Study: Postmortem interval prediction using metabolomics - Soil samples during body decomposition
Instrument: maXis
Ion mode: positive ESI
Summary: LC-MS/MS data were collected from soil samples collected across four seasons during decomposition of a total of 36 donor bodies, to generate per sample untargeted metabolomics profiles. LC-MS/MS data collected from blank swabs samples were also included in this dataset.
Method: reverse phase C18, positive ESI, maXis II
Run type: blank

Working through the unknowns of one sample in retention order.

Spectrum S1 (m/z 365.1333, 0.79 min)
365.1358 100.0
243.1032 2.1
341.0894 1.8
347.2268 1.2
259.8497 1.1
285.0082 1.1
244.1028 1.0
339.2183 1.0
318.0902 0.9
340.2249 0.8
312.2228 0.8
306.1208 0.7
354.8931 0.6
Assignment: Ion formula probably C20H22NaO5+. This ion alone may not settle the call.

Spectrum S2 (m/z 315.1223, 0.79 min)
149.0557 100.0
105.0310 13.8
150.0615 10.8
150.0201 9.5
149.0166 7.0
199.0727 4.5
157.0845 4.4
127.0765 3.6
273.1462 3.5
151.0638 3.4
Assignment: Composition C18H19O5+; not identified further. This scan alone may not settle the call. Some main peaks are unassigned, so the spectrum may be mixed.

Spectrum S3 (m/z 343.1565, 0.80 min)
163.0749 100.0 "C10H11O2+"
164.0795 21.5
105.0371 13.4
105.9646 4.2
258.8629 4.1
313.1815 3.3
270.9151 3.1
332.2251 3.1
339.1931 2.9
149.0563 2.8
163.0120 2.6
221.1131 2.6
105.9844 2.0
Assignment: [M+H]+ of C20H22O5, probably Di(propylene glycol) dibenzoate, CC(COCC(C)OC(=O)c1ccccc1)OC(=O)c1ccccc1. This scan alone may not settle the call.
Candidates for C20H22O5 [M+H]+, with the chance of each: Di(propylene glycol) dibenzoate, CC(COCC(C)OC(=O)c1ccccc1)OC(=O)c1ccccc1 (0.73); 3-(3-benzoyloxypropoxy)propyl benzoate, O=C(OCCCOCCCOC(=O)c1ccccc1)c1ccccc1 (0.06); 2-(2-benzoyloxypropoxy)propyl benzoate, CC(COC(=O)c1ccccc1)OCC(C)OC(=O)c1ccccc1 (0.05); none of these (0.16)

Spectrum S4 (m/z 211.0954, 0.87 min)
149.0613 100.0 "C9H9O2+"
105.0337 41.7 "C7H5O+ benzoyl"
150.0677 17.2
99.0832 10.1
131.0811 9.3
106.0307 8.0
113.1492 7.3
211.0932 7.3
194.1331 7.2
123.0546 6.4
109.0997 5.5 "C8H13+"
115.0225 5.1
104.9959 4.5
126.9987 4.1
150.0000 2.7
Assignment: [M+H]+ of C11H14O4, probably 2-(2-Hydroxyethoxy)ethyl benzoate, O=C(OCCOCCO)c1ccccc1. Class: Benzene and substituted derivatives.
Candidates for C11H14O4 [M+H]+, with the chance of each: 2-(2-Hydroxyethoxy)ethyl benzoate, O=C(OCCOCCO)c1ccccc1 (0.73); none of these (0.27)

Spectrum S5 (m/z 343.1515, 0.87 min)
163.0754 100.0 "C10H11O2+"
164.0788 12.8
105.0334 12.8 "C7H5O+"
212.0081 3.2
91.0501 3.0
265.2138 2.9
265.1412 2.8
165.0858 2.5
Assignment: Tentatively Di(propylene glycol) dibenzoate, CC(COCC(C)OC(=O)c1ccccc1)OC(=O)c1ccccc1 (C20H22O5, [M+H]+). Class: Benzene and substituted derivatives.
Candidates for C20H22O5 [M+H]+, with the chance of each: Di(propylene glycol) dibenzoate, CC(COCC(C)OC(=O)c1ccccc1)OC(=O)c1ccccc1 (0.61); 2-(2-benzoyloxypropoxy)propyl benzoate, CC(COC(=O)c1ccccc1)OCC(C)OC(=O)c1ccccc1 (0.11); 3-(3-benzoyloxypropoxy)propyl benzoate, O=C(OCCCOCCCOC(=O)c1ccccc1)c1ccccc1 (0.10); 2-(1-benzoyloxypropan-2-yloxy)propyl benzoate, CC(COC(=O)c1ccccc1)OC(C)COC(=O)c1ccccc1 (0.09); none of these (0.09)

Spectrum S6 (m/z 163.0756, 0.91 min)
163.0738 100.0 "C10H11O2+ precursor"
105.0347 19.8 "C7H5O+"
91.0489 6.9
105.0112 6.1
147.1191 2.1
Assignment: Likely formula C10H10O2 ([M+H]+, ion C10H11O2+). This scan alone may not settle the call.
Candidates for C10H10O2 [M+H]+, with the chance of each: Benzoylacetone, CC(=O)CC(=O)c1ccccc1 (0.27); 1-cyclopenta-2,4-dien-1-ylidene-5-hydroxypent-3-en-2-one, O=C(C=CCO)C=C1C=CC=C1 (0.18); Allyl benzoate, C=CCOC(=O)c1ccccc1 (0.10); none of these (0.45)

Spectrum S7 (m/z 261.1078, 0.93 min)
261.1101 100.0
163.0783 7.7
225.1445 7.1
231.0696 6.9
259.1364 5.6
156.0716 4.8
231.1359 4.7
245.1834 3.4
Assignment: Composition C13H18NaO4+; not identified further. This ion alone may not settle the call.

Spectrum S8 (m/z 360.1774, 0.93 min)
163.0760 100.0 "C10H11O2+"
163.0479 11.2
105.0346 10.7 "C7H5O+"
164.0836 6.3
339.2152 3.9
105.0183 3.8
164.0537 3.6
161.0595 2.9
215.1098 2.4
322.9137 2.2
91.0534 2.1
Assignment: Tentatively Di(propylene glycol) dibenzoate, CC(COCC(C)OC(=O)c1ccccc1)OC(=O)c1ccccc1 (C20H22O5, [M+NH4]+). Class: Benzene and substituted derivatives.
Candidates for C20H22O5 [M+NH4]+, with the chance of each: Di(propylene glycol) dibenzoate, CC(COCC(C)OC(=O)c1ccccc1)OC(=O)c1ccccc1 (0.61); 2-(2-benzoyloxypropoxy)propyl benzoate, CC(COC(=O)c1ccccc1)OCC(C)OC(=O)c1ccccc1 (0.14); 2-(1-benzoyloxypropan-2-yloxy)propyl benzoate, CC(COC(=O)c1ccccc1)OC(C)COC(=O)c1ccccc1 (0.06); 3-(3-benzoyloxypropoxy)propyl benzoate, O=C(OCCCOCCCOC(=O)c1ccccc1)c1ccccc1 (0.04); none of these (0.15)

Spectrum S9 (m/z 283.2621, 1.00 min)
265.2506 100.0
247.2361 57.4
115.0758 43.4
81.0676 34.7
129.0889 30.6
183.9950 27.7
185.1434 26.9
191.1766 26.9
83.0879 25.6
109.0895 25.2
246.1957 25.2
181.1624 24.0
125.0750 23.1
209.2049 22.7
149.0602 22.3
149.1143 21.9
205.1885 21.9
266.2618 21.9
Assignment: A weak lead: FA 18:1, C18H34O2, [M+H]+. Some main peaks are unassigned, so the spectrum may be mixed.

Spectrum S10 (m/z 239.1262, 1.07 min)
163.0748 100.0 "C10H11O2+"
105.0339 28.1 "C7H5O+"
97.1018 21.9 "C7H13+"
164.0678 21.6
105.0219 15.6
95.0406 14.5
189.0721 12.5
195.1046 10.8
96.0904 7.4
Assignment: Likely formula C13H18O4 ([M+H]+, ion C13H19O4+). This scan alone may not settle the call.

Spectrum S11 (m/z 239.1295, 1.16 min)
163.0739 100.0 "C10H11O2+"
91.0549 18.7 "C7H7+"
217.0017 17.1
164.0766 14.9
105.0365 14.3
237.0322 13.0
162.9952 12.4
189.1018 11.8
95.0909 10.5
85.0935 10.2
233.0583 3.0
Assignment: Likely formula C13H18O4 ([M+H]+, ion C13H19O4+). Class: Benzene and substituted derivatives. This scan alone may not settle the call.
Candidates for C13H18O4 [M+H]+, with the chance of each: 1-(2-hydroxypropoxy)propan-2-yl benzoate, CC(O)COCC(C)OC(=O)c1ccccc1 (0.29); 3-(3-hydroxypropoxy)propyl benzoate, O=C(OCCCOCCCO)c1ccccc1 (0.10); 2-(2-hydroxypropoxy)propyl benzoate, CC(O)COC(C)COC(=O)c1ccccc1 (0.05); 1-(1-hydroxypropan-2-yloxy)propan-2-yl benzoate, CC(CO)OCC(C)OC(=O)c1ccccc1 (0.05); 2-(1-hydroxypropan-2-yloxy)propyl benzoate, CC(CO)OC(C)COC(=O)c1ccccc1 (0.03); none of these (0.48)

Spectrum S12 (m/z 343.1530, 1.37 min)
163.0748 100.0 "C10H11O2+"
105.0339 20.8 "C7H5O+"
164.0783 13.4
163.0178 4.9
165.0852 4.5
105.0126 4.4
214.0040 4.0
325.9702 3.9
313.1960 3.7
313.2159 3.6
125.0602 2.9
164.0235 2.2
295.2107 2.0
Assignment: Tentatively Di(propylene glycol) dibenzoate, CC(COCC(C)OC(=O)c1ccccc1)OC(=O)c1ccccc1 (C20H22O5, [M+H]+). Class: Benzene and substituted derivatives. This scan alone may not settle the call.
Candidates for C20H22O5 [M+H]+, with the chance of each: Di(propylene glycol) dibenzoate, CC(COCC(C)OC(=O)c1ccccc1)OC(=O)c1ccccc1 (0.53); 2-(2-benzoyloxypropoxy)propyl benzoate, CC(COC(=O)c1ccccc1)OCC(C)OC(=O)c1ccccc1 (0.18); 3-(3-benzoyloxypropoxy)propyl benzoate, O=C(OCCCOCCCOC(=O)c1ccccc1)c1ccccc1 (0.06); 2-(1-benzoyloxypropan-2-yloxy)propyl benzoate, CC(COC(=O)c1ccccc1)OC(C)COC(=O)c1ccccc1 (0.06); none of these (0.17)

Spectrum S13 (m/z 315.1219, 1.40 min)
149.0600 100.0 "C9H9O2+"
150.0641 10.9
105.0338 10.2 "C7H5O+"
Assignment: Likely Diethylene glycol dibenzoate, O=C(OCCOCCOC(=O)c1ccccc1)c1ccccc1 or a close isomer (C18H18O5, [M+H]+).
Candidates for C18H18O5 [M+H]+, with the chance of each: Diethylene glycol dibenzoate, O=C(OCCOCCOC(=O)c1ccccc1)c1ccccc1 (0.42); none of these (0.58)

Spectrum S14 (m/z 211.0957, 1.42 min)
149.0610 100.0 "C9H9O2+"
105.0375 17.5
211.0971 15.5 "C11H15O4+ precursor"
149.0283 11.2
205.0358 8.6
105.0226 6.8
150.0592 5.5
153.0774 5.1
115.9963 4.7
186.9725 4.6
Assignment: [M+H]+ of C11H14O4, probably 2-(2-Hydroxyethoxy)ethyl benzoate, O=C(OCCOCCO)c1ccccc1. Class: Benzene and substituted derivatives. This scan alone may not settle the call.
Candidates for C11H14O4 [M+H]+, with the chance of each: 2-(2-Hydroxyethoxy)ethyl benzoate, O=C(OCCOCCO)c1ccccc1 (0.77); none of these (0.23)

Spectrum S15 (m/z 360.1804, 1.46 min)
163.0744 100.0 "C10H11O2+"
105.0334 25.6 "C7H5O+"
164.0878 11.7
163.0096 8.0
106.0394 7.1
317.0308 5.3
343.1021 4.8
164.0569 4.4 "C5H10NO5+"
343.1304 4.1
339.1272 4.0
229.0186 3.9
333.2257 3.9
337.1472 3.4
Assignment: [M+NH4]+ of C20H22O5; a weak lead is Di(propylene glycol) dibenzoate, CC(COCC(C)OC(=O)c1ccccc1)OC(=O)c1ccccc1 or something close to it. This scan alone may not settle the call.
Candidates for C20H22O5 [M+NH4]+, with the chance of each: Di(propylene glycol) dibenzoate, CC(COCC(C)OC(=O)c1ccccc1)OC(=O)c1ccccc1 (0.26); 2-(2-benzoyloxypropoxy)propyl benzoate, CC(COC(=O)c1ccccc1)OCC(C)OC(=O)c1ccccc1 (0.09); 2-(1-benzoyloxypropan-2-yloxy)propyl benzoate, CC(COC(=O)c1ccccc1)OC(C)COC(=O)c1ccccc1 (0.08); 3-(3-benzoyloxypropoxy)propyl benzoate, O=C(OCCCOCCCOC(=O)c1ccccc1)c1ccccc1 (0.06); none of these (0.51)

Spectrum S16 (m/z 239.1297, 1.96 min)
163.0766 100.0 "C10H11O2+"
105.0339 19.4 "C7H5O+"
203.1018 18.8
160.9972 15.5
221.1145 15.1 "C13H17O3+"
236.0784 15.1
150.9800 11.8
215.1047 9.7
163.9730 3.3
Assignment: Likely formula C13H18O4 ([M+H]+, ion C13H19O4+). Class: Benzene and substituted derivatives. This scan alone may not settle the call.
Candidates for C13H18O4 [M+H]+, with the chance of each: 1-(2-hydroxypropoxy)propan-2-yl benzoate, CC(O)COCC(C)OC(=O)c1ccccc1 (0.30); 3-(3-hydroxypropoxy)propyl benzoate, O=C(OCCCOCCCO)c1ccccc1 (0.11); 2-(2-hydroxypropoxy)propyl benzoate, CC(O)COC(C)COC(=O)c1ccccc1 (0.05); 1-(1-hydroxypropan-2-yloxy)propan-2-yl benzoate, CC(CO)OCC(C)OC(=O)c1ccccc1 (0.05); 2-(1-hydroxypropan-2-yloxy)propyl benzoate, CC(CO)OC(C)COC(=O)c1ccccc1 (0.03); none of these (0.46)

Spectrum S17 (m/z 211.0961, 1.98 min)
149.0591 100.0 "C9H9O2+"
105.0368 24.7
195.1043 8.8
151.0730 8.6
95.0878 8.2
98.9806 6.7
105.0130 6.1
169.1236 5.2
150.0651 4.9
197.0115 4.0
151.0508 3.7
Assignment: [M+H]+ of C11H14O4, probably 2-(2-Hydroxyethoxy)ethyl benzoate, O=C(OCCOCCO)c1ccccc1. Class: Benzene and substituted derivatives. This scan alone may not settle the call.
Candidates for C11H14O4 [M+H]+, with the chance of each: 2-(2-Hydroxyethoxy)ethyl benzoate, O=C(OCCOCCO)c1ccccc1 (0.77); none of these (0.23)

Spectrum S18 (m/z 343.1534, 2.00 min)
163.0755 100.0 "C10H11O2+"
164.0798 13.4
105.0353 10.3 "C7H5O+"
111.0065 3.0
159.0069 3.0
163.0224 2.8
273.0800 2.1
327.1618 2.1
Assignment: Tentatively Di(propylene glycol) dibenzoate, CC(COCC(C)OC(=O)c1ccccc1)OC(=O)c1ccccc1 (C20H22O5, [M+H]+). Class: Benzene and substituted derivatives.
Candidates for C20H22O5 [M+H]+, with the chance of each: Di(propylene glycol) dibenzoate, CC(COCC(C)OC(=O)c1ccccc1)OC(=O)c1ccccc1 (0.61); 2-(2-benzoyloxypropoxy)propyl benzoate, CC(COC(=O)c1ccccc1)OCC(C)OC(=O)c1ccccc1 (0.11); 3-(3-benzoyloxypropoxy)propyl benzoate, O=C(OCCCOCCCOC(=O)c1ccccc1)c1ccccc1 (0.10); 2-(1-benzoyloxypropan-2-yloxy)propyl benzoate, CC(COC(=O)c1ccccc1)OC(C)COC(=O)c1ccccc1 (0.09); none of these (0.09)

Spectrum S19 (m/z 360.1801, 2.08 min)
163.0755 100.0 "C10H11O2+"
164.0776 22.7
343.1528 11.8 "C20H23O5+"
255.1280 6.2
321.2216 5.9
165.0852 5.7
249.1154 5.6
194.0887 5.0
345.1629 4.8
105.0328 4.5 "C7H5O+"
195.1238 3.7
339.1164 3.5
250.9385 3.4
141.0869 3.1
339.8811 2.2
Assignment: Tentatively Di(propylene glycol) dibenzoate, CC(COCC(C)OC(=O)c1ccccc1)OC(=O)c1ccccc1 (C20H22O5, [M+NH4]+). Class: Benzene and substituted derivatives.
Candidates for C20H22O5 [M+NH4]+, with the chance of each: Di(propylene glycol) dibenzoate, CC(COCC(C)OC(=O)c1ccccc1)OC(=O)c1ccccc1 (0.57); 2-(2-benzoyloxypropoxy)propyl benzoate, CC(COC(=O)c1ccccc1)OCC(C)OC(=O)c1ccccc1 (0.12); 2-(1-benzoyloxypropan-2-yloxy)propyl benzoate, CC(COC(=O)c1ccccc1)OC(C)COC(=O)c1ccccc1 (0.06); 3-(3-benzoyloxypropoxy)propyl benzoate, O=C(OCCCOCCCOC(=O)c1ccccc1)c1ccccc1 (0.04); none of these (0.21)

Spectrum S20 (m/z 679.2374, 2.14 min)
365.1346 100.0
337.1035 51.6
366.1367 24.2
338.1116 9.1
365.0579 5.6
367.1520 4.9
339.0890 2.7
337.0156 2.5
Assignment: Ranked ion formulas (unconfirmed): C36H39O13+ (100% of fragment height); C29H43O18+ (100% of fragment height).

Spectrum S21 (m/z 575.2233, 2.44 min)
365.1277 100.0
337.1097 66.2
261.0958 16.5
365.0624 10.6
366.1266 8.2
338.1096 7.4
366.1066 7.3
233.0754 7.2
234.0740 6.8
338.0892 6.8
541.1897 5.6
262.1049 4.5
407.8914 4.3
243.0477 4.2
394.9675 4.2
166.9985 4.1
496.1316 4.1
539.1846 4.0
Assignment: Ion formula probably C31H36NaO9+. This scan alone may not settle the call. Some main peaks are unassigned, so the spectrum may be mixed.

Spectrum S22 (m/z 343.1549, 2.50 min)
163.0744 100.0 "C10H11O2+"
105.0331 21.0 "C7H5O+"
164.0736 11.5
162.8474 4.8
97.0791 4.6
341.2845 4.6
91.0388 3.7
165.0750 3.5
292.1448 3.3
93.0109 3.1
164.0437 3.1
313.1970 2.6
213.9727 2.2
Assignment: Tentatively Di(propylene glycol) dibenzoate, CC(COCC(C)OC(=O)c1ccccc1)OC(=O)c1ccccc1 (C20H22O5, [M+H]+). Class: Benzene and substituted derivatives.
Candidates for C20H22O5 [M+H]+, with the chance of each: Di(propylene glycol) dibenzoate, CC(COCC(C)OC(=O)c1ccccc1)OC(=O)c1ccccc1 (0.60); 2-(2-benzoyloxypropoxy)propyl benzoate, CC(COC(=O)c1ccccc1)OCC(C)OC(=O)c1ccccc1 (0.11); 3-(3-benzoyloxypropoxy)propyl benzoate, O=C(OCCCOCCCOC(=O)c1ccccc1)c1ccccc1 (0.10); 2-(1-benzoyloxypropan-2-yloxy)propyl benzoate, CC(COC(=O)c1ccccc1)OC(C)COC(=O)c1ccccc1 (0.09); none of these (0.10)

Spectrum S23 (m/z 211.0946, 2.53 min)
149.0613 100.0 "C9H9O2+"
105.0352 30.6 "C7H5O+ benzoyl"
150.0657 18.8
211.0936 12.6
105.0070 10.2
163.0803 8.5
125.9792 4.5
151.1124 4.4
149.0125 4.3
83.0893 3.0
Assignment: [M+H]+ of C11H14O4, probably 2-(2-Hydroxyethoxy)ethyl benzoate, O=C(OCCOCCO)c1ccccc1. Class: Benzene and substituted derivatives.
Candidates for C11H14O4 [M+H]+, with the chance of each: 2-(2-Hydroxyethoxy)ethyl benzoate, O=C(OCCOCCO)c1ccccc1 (0.74); none of these (0.26)

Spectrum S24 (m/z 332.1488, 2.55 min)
149.0607 100.0 "C9H9O2+"
150.0654 24.4
150.0366 10.5
105.0364 9.7
149.0027 6.3
151.0917 6.0
113.9348 5.9
285.0633 5.9
270.1235 5.1
217.0767 4.8
85.1044 3.3
151.0628 3.2
193.0609 2.4
319.0532 2.4
Assignment: Likely formula C18H18O5 ([M+NH4]+, ion C18H22NO5+). This scan alone may not settle the call.
Candidates for C18H18O5 [M+NH4]+, with the chance of each: Diethylene glycol dibenzoate, O=C(OCCOCCOC(=O)c1ccccc1)c1ccccc1 (0.32); none of these (0.68)

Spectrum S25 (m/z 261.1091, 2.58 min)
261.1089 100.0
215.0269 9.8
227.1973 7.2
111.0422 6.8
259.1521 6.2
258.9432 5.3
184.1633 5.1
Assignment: Composition C13H18NaO4+; not identified further. This ion alone may not settle the call.
